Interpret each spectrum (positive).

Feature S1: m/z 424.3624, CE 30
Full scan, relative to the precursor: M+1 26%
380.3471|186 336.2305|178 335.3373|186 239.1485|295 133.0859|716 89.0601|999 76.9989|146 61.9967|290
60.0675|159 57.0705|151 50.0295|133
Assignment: [M+NH4]+ of C22H46O6; a weak lead is Laureth-5, CCCCCCCCCCCCOCCOCCOCCOCCOCCO or something close to it. A better scan would help confirm this. RT 104 s.
Structure candidates for C22H46O6 [M+NH4]+, most likely first: Laureth-5, CCCCCCCCCCCCOCCOCCOCCOCCOCCO: 0.53 | other: 0.47
Peak formulas, by exact mass: 239.1485 = C10H23O6+ | 57.0705 = C4H9+

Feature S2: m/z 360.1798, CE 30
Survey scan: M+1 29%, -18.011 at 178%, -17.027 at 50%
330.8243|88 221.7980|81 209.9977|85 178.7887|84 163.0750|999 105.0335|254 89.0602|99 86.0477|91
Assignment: Best ion formula, uncertain: C20H26NO5+. RT 101 s.
Structure candidates for C20H22O5 [M+NH4]+, most likely first: Di(propylene glycol) dibenzoate, CC(COCC(C)OC(=O)c1ccccc1)OC(=O)c1ccccc1: 0.30 | 2-(2-benzoyloxypropoxy)propyl benzoate, CC(COC(=O)c1ccccc1)OCC(C)OC(=O)c1ccccc1: 0.04 | other: 0.66
Peak formulas, by exact mass: 163.0750 = C10H11O2+ | 105.0335 = C7H5O+

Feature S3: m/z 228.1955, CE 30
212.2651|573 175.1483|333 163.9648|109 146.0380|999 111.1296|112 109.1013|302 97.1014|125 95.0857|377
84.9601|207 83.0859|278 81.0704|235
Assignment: Ion formula C13H26NO2+; adduct and structure open. The spectrum may be mixed. RT 101 s.

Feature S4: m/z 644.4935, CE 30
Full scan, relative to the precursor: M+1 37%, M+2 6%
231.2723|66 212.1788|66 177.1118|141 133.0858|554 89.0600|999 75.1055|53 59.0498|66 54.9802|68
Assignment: C32H70NO11+; most likely C32H66O11 as [M+NH4]+. No structure assigned. Class: Organooxygen compounds. RT 101 s.
Structure candidates for C32H66O11 [M+NH4]+, most likely first: CCCCCCCCCCCCOCCOCCOCCOCCOCCOCCOCCOCCOCCOCCO: 0.20 | CC(C)CC(C)CC(CC(C)C)OCCOCCOCCOCCOCCOCCOCCOCCOCCOCCO: 0.06 | CCCCCCCCCCC(C)OCCOCCOCCOCCOCCOCCOCCOCCOCCOCCO (in silico): 0.04 | other: 0.70
Peak formulas, by exact mass: 177.1118 = C8H17O4+ | 133.0858 = C6H13O3+ | 89.0600 = C4H9O2+ | 59.0498 = C3H7O+

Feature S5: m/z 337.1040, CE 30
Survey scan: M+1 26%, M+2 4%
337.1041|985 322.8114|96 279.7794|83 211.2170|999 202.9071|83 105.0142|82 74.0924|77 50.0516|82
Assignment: Best ion formula, uncertain: C18H18NaO5+. Another ion of the same compound would help confirm this. RT 105 s.

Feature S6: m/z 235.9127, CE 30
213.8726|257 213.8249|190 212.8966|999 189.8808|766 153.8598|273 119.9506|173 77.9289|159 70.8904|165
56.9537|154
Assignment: Likely inorganic or metal-containing ion. RT 101 s.

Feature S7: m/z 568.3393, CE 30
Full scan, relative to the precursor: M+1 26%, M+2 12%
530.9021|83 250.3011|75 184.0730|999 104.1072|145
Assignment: Probably LPC 22:6, C30H50NO7P, as [M+H]+. RT 100 s.
Peak formulas, by exact mass: 184.0730 = C5H15NO4P+ | 104.1072 = C5H14NO+

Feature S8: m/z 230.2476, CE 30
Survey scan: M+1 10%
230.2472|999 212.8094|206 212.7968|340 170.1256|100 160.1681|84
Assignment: Best ion formula, uncertain: C14H32NO+. RT 103 s.

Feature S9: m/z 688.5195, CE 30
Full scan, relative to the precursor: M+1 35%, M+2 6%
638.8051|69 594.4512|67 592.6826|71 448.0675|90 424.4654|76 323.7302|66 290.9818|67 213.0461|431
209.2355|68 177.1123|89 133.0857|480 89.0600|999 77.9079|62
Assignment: Best ion formula, uncertain: C34H74NO12+. A better scan would help confirm this. RT 103 s.
Structure candidates for C34H70O12 [M+NH4]+, most likely first: CCCCCCCCCCCCOCCOCCOCCOCCOCCOCCOCCOCCOCCOCCOCCO: 0.11 | other: 0.89
Peak formulas, by exact mass: 177.1123 = C8H17O4+ | 133.0857 = C6H13O3+ | 89.0600 = C4H9O2+

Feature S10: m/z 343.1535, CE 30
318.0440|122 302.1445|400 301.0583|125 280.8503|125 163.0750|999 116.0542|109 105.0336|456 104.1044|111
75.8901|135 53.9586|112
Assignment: C20H23O5+; most likely C20H22O5 as [M+H]+. No structure assigned. A better scan would help confirm this. The spectrum may be mixed. RT 102 s.
Structure candidates for C20H22O5 [M+H]+, most likely first: Di(propylene glycol) dibenzoate, CC(COCC(C)OC(=O)c1ccccc1)OC(=O)c1ccccc1: 0.28 | 2-(2-benzoyloxypropoxy)propyl benzoate, CC(COC(=O)c1ccccc1)OCC(C)OC(=O)c1ccccc1: 0.11 | 3-(3-benzoyloxypropoxy)propyl benzoate, O=C(OCCCOCCCOC(=O)c1ccccc1)c1ccccc1: 0.08 | 2-(1-benzoyloxypropan-2-yloxy)propyl benzoate, CC(COC(=O)c1ccccc1)OC(C)COC(=O)c1ccccc1: 0.03 | other: 0.50
Peak formulas, by exact mass: 163.0750 = C10H11O2+ | 105.0336 = C7H5O+

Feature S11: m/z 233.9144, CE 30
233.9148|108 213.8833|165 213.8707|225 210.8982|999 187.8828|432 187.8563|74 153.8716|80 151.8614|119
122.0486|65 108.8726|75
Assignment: Likely inorganic or metal-containing ion. The spectrum may be mixed. RT 101 s.

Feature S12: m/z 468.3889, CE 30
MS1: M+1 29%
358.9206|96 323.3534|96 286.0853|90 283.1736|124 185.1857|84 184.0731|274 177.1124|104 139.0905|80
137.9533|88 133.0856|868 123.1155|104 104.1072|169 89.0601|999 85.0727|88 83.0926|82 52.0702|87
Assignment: C24H54NO7+; most likely C24H50O7 as [M+NH4]+. No structure assigned. Class: Organooxygen compounds. RT 100 s.
Structure candidates for C24H50O7 [M+NH4]+, most likely first: Hexaethylene glycol monododecyl ether, CCCCCCCCCCCCOCCOCCOCCOCCOCCOCCO: 0.14 | CCCCCCCCCCC(C)OCCOCCOCCOCCOCCOCCO (in silico): 0.10 | CC(C)CC(C)CC(CC(C)C)OCCOCCOCCOCCOCCOCCO: 0.05 | other: 0.71

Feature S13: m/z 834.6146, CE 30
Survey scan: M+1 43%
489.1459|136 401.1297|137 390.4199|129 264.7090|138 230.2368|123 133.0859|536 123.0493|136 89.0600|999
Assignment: By mass alone: 133.0859 C6H13O3+, 89.0600 C4H9O2+. RT 102 s.

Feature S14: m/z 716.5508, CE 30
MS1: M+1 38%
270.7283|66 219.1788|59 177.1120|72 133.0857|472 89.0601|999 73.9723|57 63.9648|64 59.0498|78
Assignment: C36H78NO12+; most likely C36H74O12 as [M+NH4]+. No structure assigned. Class: Organooxygen compounds. RT 105 s.
Structure candidates for C36H74O12 [M+NH4]+, most likely first: CCCCCCCCCCCCCCOCCOCCOCCOCCOCCOCCOCCOCCOCCOCCOCCO: 0.27 | other: 0.73
Peak formulas, by exact mass: 177.1120 = C8H17O4+ | 133.0857 = C6H13O3+ | 89.0601 = C4H9O2+ | 59.0498 = C3H7O+

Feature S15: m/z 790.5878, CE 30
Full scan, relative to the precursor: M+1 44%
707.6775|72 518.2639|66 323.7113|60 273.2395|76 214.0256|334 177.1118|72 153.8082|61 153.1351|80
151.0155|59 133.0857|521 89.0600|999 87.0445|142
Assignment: Best ion formula, uncertain: C39H84NO14+. RT 103 s.
Structure candidates for C39H80O14 [M+NH4]+, most likely first: CCCCCCCCCCCCCOCCOCCOCCOCCOCCOCCOCCOCCOCCOCCOCCOCCOCCO: 0.28 | other: 0.72
Peak formulas, by exact mass: 177.1118 = C8H17O4+ | 133.0857 = C6H13O3+ | 89.0600 = C4H9O2+ | 87.0445 = C4H7O2+

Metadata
MS platform: Thermo Q Exactive HF-X Orbitrap
Study design: Lipidomics of plasma lipoprotein fractions separated by size exclusion chromatography from transgenic mice carrying human PNPLA3 I148M or wild-type PNPLA3. The aim is to compare triglyceride abundance across VLDL fractions to assess VLDL secretion differences.
This injection: run type: pooled QC; method: reversed phase C30, polarity switching; sec fraction: QC Pool; material: Blood (plasma); chromatography: Reversed phase; Thermo Accucore C30 (150 x 2.1 mm, 2.6 µm)
Study: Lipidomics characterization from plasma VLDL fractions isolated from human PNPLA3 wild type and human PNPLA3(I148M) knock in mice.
